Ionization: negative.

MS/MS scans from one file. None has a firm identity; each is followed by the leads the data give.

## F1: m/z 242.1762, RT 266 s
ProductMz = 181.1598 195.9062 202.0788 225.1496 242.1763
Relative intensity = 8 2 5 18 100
Likely formula C13H25NO3 ([M-H]-, ion C13H24NO3-).
Fragment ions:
- 242.1763: C13H24NO3- (precursor)
- 225.1496: C13H21O3-
- 181.1598: C12H21O-

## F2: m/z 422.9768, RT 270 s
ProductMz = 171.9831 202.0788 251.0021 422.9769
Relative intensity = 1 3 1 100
Likely formula C18H13ClO6S2 ([M-H]-, ion C18H12ClO6S2-). Likely class: Benzene and substituted derivatives. This scan alone may not settle the call.
Possible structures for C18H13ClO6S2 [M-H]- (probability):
- O=S(=O)(O)c1ccc(Oc2ccc(S(=O)(=O)c3ccc(Cl)cc3)cc2)cc1 (in silico), p=0.19
- something else, p=0.81
Fragment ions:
- 422.9769: C18H12ClO6S2- (precursor)
- 251.0021: C11H7O5S-
- 171.9831: C6H4O4S-•

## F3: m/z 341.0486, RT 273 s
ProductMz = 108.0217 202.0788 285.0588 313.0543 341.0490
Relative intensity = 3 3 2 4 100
Likely formula C18H14O5S ([M-H]-, ion C18H13O5S-). This scan alone may not settle the call.
Possible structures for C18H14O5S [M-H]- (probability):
- 4-[4-(4-hydroxyphenyl)sulfonylphenoxy]phenol, O=S(=O)(c1ccc(O)cc1)c1ccc(Oc2ccc(O)cc2)cc1, p=0.32
- something else, p=0.68
Fragment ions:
- 341.0490: C18H13O5S- (precursor)
- 313.0543: C17H13O4S-
- 285.0588: C16H13O3S-
- 108.0217: C6H4O2-•

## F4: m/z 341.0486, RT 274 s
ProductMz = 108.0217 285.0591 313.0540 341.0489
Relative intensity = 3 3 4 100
Likely formula C18H14O5S ([M-H]-, ion C18H13O5S-). This scan alone may not settle the call.
Possible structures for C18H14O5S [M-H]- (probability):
- 4-[4-(4-hydroxyphenyl)sulfonylphenoxy]phenol, O=S(=O)(c1ccc(O)cc1)c1ccc(Oc2ccc(O)cc2)cc1, p=0.32
- something else, p=0.68
Fragment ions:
- 341.0489: C18H13O5S- (precursor)
- 313.0540: C17H13O4S-
- 285.0591: C16H13O3S-
- 108.0217: C6H4O2-•

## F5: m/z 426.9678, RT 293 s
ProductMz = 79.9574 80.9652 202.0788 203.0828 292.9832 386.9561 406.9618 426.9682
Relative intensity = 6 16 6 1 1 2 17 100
Reads as inorganic or metal-containing ion.

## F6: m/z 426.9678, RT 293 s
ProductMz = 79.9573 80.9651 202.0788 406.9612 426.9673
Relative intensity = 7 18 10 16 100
Reads as inorganic or metal-containing ion.

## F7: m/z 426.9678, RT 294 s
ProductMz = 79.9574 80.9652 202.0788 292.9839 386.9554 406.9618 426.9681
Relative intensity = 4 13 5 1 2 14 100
Reads as inorganic or metal-containing ion.

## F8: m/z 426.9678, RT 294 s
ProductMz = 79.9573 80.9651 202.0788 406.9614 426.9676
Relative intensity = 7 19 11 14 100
Reads as inorganic or metal-containing ion.

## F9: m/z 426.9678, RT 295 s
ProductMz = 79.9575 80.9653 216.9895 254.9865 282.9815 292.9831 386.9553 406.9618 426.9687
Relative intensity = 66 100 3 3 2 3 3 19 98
Reads as inorganic or metal-containing ion.

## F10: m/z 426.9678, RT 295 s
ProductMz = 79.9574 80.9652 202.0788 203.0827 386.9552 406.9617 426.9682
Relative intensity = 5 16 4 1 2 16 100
Reads as inorganic or metal-containing ion.

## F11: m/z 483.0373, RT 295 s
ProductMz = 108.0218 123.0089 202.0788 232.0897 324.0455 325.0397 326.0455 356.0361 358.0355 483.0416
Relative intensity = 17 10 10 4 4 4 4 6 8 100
Tentative composition C24H17O7S2-. What was isolated is the M+2 isotope of that ion.

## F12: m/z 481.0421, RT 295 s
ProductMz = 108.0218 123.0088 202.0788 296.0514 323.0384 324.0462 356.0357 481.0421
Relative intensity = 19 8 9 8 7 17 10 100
Likely formula C24H18O7S2 ([M-H]-, ion C24H17O7S2-). This scan alone may not settle the call.
Possible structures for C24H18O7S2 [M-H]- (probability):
- O=S(=O)(c1ccc(O)cc1)c1ccc(Oc2ccc(S(=O)(=O)c3ccc(O)cc3)cc2)cc1, p=0.48
- O=S(=O)(c1ccc(Oc2ccc(S(=O)(=O)c3ccccc3O)cc2)cc1)c1ccccc1O, p=0.03
- something else, p=0.49
Fragment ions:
- 481.0421: C24H17O7S2- (precursor)
- 356.0357: C18H12O6S-•
- 324.0462: C18H12O4S-•
- 323.0384: C18H11O4S-
- 296.0514: C17H12O3S-•
- 108.0218: C6H4O2-•

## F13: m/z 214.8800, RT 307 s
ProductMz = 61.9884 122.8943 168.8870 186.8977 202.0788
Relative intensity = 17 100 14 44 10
Reads as inorganic or metal-containing ion.

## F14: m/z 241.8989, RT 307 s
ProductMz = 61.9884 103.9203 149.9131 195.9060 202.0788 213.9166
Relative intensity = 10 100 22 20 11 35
Reads as inorganic or metal-containing ion.

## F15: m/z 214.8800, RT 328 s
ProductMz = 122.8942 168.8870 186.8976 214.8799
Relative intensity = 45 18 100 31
Reads as inorganic or metal-containing ion.

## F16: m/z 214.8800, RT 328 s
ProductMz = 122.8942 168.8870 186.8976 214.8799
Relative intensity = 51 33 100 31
Reads as inorganic or metal-containing ion.

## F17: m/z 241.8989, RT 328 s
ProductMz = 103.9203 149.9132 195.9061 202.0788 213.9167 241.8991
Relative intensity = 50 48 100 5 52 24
Reads as inorganic or metal-containing ion.

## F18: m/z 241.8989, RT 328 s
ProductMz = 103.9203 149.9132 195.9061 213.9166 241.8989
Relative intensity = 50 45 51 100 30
Reads as inorganic or metal-containing ion.

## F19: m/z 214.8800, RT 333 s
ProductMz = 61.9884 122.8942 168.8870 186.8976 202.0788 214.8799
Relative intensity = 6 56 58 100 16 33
Reads as inorganic or metal-containing ion.

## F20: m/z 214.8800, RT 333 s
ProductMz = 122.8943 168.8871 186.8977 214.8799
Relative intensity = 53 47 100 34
Reads as inorganic or metal-containing ion.

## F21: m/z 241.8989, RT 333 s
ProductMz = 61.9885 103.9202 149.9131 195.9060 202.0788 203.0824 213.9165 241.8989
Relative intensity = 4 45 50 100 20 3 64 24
Reads as inorganic or metal-containing ion.

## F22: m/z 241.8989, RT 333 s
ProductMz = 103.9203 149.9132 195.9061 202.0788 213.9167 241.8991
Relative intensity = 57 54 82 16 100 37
Reads as inorganic or metal-containing ion.

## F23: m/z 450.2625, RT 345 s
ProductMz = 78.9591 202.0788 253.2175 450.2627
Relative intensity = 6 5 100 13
Likely the lipid LPE 16:1 (C21H42NO7P, [M-H]-).
Fragment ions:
- 450.2627: C21H41NO7P- (precursor)
- 253.2175: C16H29O2-
- 78.9591: O3P-

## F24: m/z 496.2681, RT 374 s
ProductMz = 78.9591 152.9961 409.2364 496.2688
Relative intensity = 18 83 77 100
Likely the lipid LPS 16:0 (C22H44NO9P, [M-H]-).
Fragment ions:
- 496.2688: C22H43NO9P- (precursor)
- 409.2364: C19H38O7P-
- 152.9961: C3H6O5P-
- 78.9591: O3P-

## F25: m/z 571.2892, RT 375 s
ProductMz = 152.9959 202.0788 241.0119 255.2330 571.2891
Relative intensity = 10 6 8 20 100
Tentatively the lipid LPI 16:0 (C25H49O12P, [M-H]-).
Fragment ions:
- 571.2891: C25H48O12P- (precursor)
- 255.2330: C16H31O2-
- 241.0119: C6H10O8P-
- 152.9959: C3H6O5P-

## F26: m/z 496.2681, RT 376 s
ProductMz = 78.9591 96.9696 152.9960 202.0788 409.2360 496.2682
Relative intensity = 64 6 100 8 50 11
Likely the lipid LPS 16:0 (C22H44NO9P, [M-H]-).
Fragment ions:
- 496.2682: C22H43NO9P- (precursor)
- 409.2360: C19H38O7P-
- 152.9960: C3H6O5P-
- 96.9696: H2O4P-
- 78.9591: O3P-

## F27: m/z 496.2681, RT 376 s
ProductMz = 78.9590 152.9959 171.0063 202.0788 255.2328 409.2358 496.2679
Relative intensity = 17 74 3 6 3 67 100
Likely the lipid LPS 16:0 (C22H44NO9P, [M-H]-).
Fragment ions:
- 496.2679: C22H43NO9P- (precursor)
- 409.2358: C19H38O7P-
- 152.9959: C3H6O5P-
- 78.9590: O3P-

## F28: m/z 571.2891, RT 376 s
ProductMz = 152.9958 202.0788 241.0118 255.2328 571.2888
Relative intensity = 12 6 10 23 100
Tentatively the lipid LPI 16:0 (C25H49O12P, [M-H]-).
Fragment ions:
- 571.2888: C25H48O12P- (precursor)
- 255.2328: C16H31O2-
- 241.0118: C6H10O8P-
- 152.9958: C3H6O5P-

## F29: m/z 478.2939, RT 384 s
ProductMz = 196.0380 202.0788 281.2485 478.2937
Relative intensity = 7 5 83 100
Likely formula C23H46NO7P ([M-H]-, ion C23H45NO7P-). Likely class: Glycerophospholipids.
Fragment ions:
- 478.2937: C23H45NO7P- (precursor)
- 281.2485: C18H33O2-
- 196.0380: C5H11NO5P-

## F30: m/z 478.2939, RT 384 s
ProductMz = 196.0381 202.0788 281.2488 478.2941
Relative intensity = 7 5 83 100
Likely formula C23H46NO7P ([M-H]-, ion C23H45NO7P-).
Fragment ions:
- 478.2941: C23H45NO7P- (precursor)
- 281.2488: C18H33O2-
- 196.0381: C5H11NO5P-

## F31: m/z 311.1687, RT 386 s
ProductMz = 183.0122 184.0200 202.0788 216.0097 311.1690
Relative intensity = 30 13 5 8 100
Tentatively 4-undecan-2-ylbenzenesulfonic acid, CCCCCCCCCC(C)c1ccc(S(=O)(=O)O)cc1 or a related isomer (C17H28O3S, [M-H]-). Likely class: Benzene and substituted derivatives.
Possible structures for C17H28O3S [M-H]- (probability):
- 4-undecan-2-ylbenzenesulfonic acid, CCCCCCCCCC(C)c1ccc(S(=O)(=O)O)cc1, p=0.16
- 4-undecan-3-ylbenzenesulfonic acid, CCCCCCCCC(CC)c1ccc(S(=O)(=O)O)cc1, p=0.05
- C11-LAS, CCCCCCC(CCCC)c1ccc(S(=O)(=O)O)cc1, p=0.04
- something else, p=0.75
Fragment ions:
- 311.1690: C17H27O3S- (precursor)
- 184.0200: C8H8O3S-•
- 183.0122: C8H7O3S-

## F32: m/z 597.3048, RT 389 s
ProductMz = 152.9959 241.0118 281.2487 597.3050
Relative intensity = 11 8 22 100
Likely formula C27H51O12P ([M-H]-, ion C27H50O12P-).
Fragment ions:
- 597.3050: C27H50O12P- (precursor)
- 281.2487: C18H33O2-
- 241.0118: C6H10O8P-
- 152.9959: C3H6O5P-

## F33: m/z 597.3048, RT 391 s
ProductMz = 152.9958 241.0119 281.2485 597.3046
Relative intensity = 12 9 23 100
Likely formula C27H51O12P ([M-H]-, ion C27H50O12P-). Likely class: Glycerophospholipids.
Fragment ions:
- 597.3046: C27H50O12P- (precursor)
- 281.2485: C18H33O2-
- 241.0119: C6H10O8P-
- 152.9958: C3H6O5P-

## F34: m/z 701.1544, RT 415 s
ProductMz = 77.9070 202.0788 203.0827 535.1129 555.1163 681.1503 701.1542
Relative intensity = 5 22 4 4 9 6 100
Not annotated.
